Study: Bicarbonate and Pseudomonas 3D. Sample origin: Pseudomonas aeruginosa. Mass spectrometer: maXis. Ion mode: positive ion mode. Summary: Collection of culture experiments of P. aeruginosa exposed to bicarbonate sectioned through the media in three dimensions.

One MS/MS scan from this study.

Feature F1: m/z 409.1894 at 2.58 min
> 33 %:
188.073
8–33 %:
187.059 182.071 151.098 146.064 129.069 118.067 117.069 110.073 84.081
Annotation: Ion formula probably C22H25N4O4+. The call may need more than this one scan.
